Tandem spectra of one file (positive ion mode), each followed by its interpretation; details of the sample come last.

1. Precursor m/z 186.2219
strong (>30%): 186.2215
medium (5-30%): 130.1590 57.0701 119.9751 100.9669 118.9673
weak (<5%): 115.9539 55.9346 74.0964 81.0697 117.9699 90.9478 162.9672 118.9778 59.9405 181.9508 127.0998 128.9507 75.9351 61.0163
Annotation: The ion is C12H28N+. RT = 281 s

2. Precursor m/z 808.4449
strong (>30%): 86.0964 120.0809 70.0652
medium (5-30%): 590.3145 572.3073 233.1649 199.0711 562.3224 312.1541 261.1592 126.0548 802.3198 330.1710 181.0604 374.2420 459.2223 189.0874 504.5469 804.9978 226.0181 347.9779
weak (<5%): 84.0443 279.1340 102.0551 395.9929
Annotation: Likely formula C38H61N7O12 ([M+H]+, ion C38H62N7O12+). RT = 288 s.
Peak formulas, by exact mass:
m/z 70.0652 C4H8N+
m/z 84.0443 C4H6NO+
m/z 86.0964 C5H12N+
m/z 102.0551 C4H8NO2+
m/z 120.0809 C8H10N+
m/z 126.0548 C6H8NO2+
m/z 181.0604 C8H9N2O3+
m/z 199.0711 C8H11N2O4+
m/z 233.1649 C14H21N2O+
m/z 261.1592 C15H21N2O2+
m/z 279.1340 C14H19N2O4+
m/z 590.3145 C24H44N7O10+

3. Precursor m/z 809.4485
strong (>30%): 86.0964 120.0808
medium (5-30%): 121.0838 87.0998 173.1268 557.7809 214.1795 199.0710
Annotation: Likely formula C38H61N7O12 ([M+H]+, ion C38H62N7O12+). What was isolated is the M+1 isotope of that ion. RT = 288 s

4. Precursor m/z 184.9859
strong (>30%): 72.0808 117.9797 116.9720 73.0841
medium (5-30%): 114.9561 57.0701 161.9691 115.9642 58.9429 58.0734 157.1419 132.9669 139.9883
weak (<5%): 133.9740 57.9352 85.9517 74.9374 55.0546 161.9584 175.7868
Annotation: Reads as inorganic or metal-containing ion. RT = 298 s

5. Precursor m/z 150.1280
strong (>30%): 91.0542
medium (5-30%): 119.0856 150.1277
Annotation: The ion is C10H16N+. Class: Benzene and substituted derivatives. RT = 308 s.
Peak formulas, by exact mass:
m/z 91.0542 C7H7+
m/z 119.0856 C9H11+
m/z 150.1277 precursor

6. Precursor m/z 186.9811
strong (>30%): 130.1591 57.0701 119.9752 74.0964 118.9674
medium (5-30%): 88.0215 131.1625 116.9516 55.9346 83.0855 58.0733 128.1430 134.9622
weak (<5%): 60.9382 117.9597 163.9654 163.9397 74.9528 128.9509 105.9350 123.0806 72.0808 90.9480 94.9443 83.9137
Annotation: Reads as inorganic or metal-containing ion. A better scan would help confirm this. RT = 308 s

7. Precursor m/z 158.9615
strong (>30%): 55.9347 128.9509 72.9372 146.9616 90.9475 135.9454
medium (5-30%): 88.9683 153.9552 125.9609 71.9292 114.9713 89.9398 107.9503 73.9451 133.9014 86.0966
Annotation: Reads as inorganic or metal-containing ion. RT = 315 s

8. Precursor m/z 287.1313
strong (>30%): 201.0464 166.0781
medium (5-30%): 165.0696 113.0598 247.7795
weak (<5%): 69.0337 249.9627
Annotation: [M+H]+ of C17H19ClN2; probably 1-[(4-Chlorophenyl)phenylmethyl]piperazine, Clc1ccc(C(c2ccccc2)N2CCNCC2)cc1 or a near isomer. Class: Benzene and substituted derivatives. RT = 318 s.
Peak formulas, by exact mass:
m/z 165.0696 C13H9+
m/z 166.0781 C13H10+•
m/z 201.0464 C13H10Cl+
Candidates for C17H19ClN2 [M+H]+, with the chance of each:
0.29 1-[(4-Chlorophenyl)phenylmethyl]piperazine, Clc1ccc(C(c2ccccc2)N2CCNCC2)cc1
0.71 other

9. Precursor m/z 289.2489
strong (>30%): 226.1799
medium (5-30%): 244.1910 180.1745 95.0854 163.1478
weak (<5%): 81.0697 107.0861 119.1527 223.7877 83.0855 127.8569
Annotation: Best ion formula, uncertain: C15H33N2O3+. RT = 326 s.
Peak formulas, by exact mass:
m/z 81.0697 C6H9+
m/z 95.0854 C7H11+
m/z 107.0861 C8H11+
m/z 163.1478 C12H19+
m/z 180.1745 C12H22N+
m/z 226.1799 C13H24NO2+
m/z 244.1910 C13H26NO3+

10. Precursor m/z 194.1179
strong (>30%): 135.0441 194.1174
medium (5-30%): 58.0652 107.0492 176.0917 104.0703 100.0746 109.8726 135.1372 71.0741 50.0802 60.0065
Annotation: Tentatively (4-carboxyphenyl)methyl-trimethylazanium, C[N+](C)(C)Cc1ccc(C(=O)O)cc1 (C11H16NO2, [M]+). RT = 347 s.
Peak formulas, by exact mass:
m/z 58.0652 C3H8N+
m/z 104.0703 C4H10NO2+
m/z 107.0492 C7H7O+
m/z 135.0441 C8H7O2+
m/z 194.1174 precursor
Candidates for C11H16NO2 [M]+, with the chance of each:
0.55 (4-carboxyphenyl)methyl-trimethylazanium, C[N+](C)(C)Cc1ccc(C(=O)O)cc1
0.06 (3-carboxyphenyl)methyl-trimethylazanium, C[N+](C)(C)Cc1cccc(C(=O)O)c1
0.39 other

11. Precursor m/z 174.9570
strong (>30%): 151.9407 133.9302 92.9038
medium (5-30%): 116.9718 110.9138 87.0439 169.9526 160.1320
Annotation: Reads as inorganic or metal-containing ion. RT = 349 s

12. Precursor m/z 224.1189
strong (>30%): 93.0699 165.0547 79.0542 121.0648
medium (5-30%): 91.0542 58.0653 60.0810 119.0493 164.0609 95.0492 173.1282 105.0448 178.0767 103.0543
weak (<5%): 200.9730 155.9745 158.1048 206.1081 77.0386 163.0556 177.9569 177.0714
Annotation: Small ions: 105.0448 C6H5N2+, 103.0543 C8H7+, 93.0699 C7H9+, 91.0542 C7H7+, 79.0542 C6H7+, 60.0810 C3H10N+, 58.0653 C3H8N+. Often a marker: 91.0542 (benzyl or tropylium); isomers are possible. RT = 352 s

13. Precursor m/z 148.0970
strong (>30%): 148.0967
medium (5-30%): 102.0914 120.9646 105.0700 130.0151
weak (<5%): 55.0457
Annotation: The ion is C6H14NO3+. RT = 354 s

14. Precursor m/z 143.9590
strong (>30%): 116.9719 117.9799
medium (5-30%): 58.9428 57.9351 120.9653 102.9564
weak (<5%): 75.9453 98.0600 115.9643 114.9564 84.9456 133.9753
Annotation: Reads as inorganic or metal-containing ion. RT = 357 s

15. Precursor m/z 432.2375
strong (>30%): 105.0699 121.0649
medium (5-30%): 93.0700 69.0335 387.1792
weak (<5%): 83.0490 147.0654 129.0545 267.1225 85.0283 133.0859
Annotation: Best ion formula, uncertain: C24H34NO6+. RT = 358 s.
Peak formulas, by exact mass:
m/z 69.0335 C4H5O+
m/z 83.0490 C5H7O+
m/z 93.0700 C7H9+
m/z 105.0699 C8H9+
m/z 121.0649 C8H9O+
m/z 147.0654 C6H11O4+
m/z 387.1792 C22H27O6+

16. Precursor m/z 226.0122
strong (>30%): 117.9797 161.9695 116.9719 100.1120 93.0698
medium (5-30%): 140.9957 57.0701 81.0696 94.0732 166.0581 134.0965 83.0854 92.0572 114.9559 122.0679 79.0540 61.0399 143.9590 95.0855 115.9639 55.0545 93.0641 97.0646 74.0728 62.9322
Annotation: Reads as inorganic or metal-containing ion. A better scan would help confirm this. RT = 361 s

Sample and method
Sample origin: Homo sapiens
Acquired on: Q Exactive
Treatment: after Trikafta
Clinical group: cystic fibrosis
Data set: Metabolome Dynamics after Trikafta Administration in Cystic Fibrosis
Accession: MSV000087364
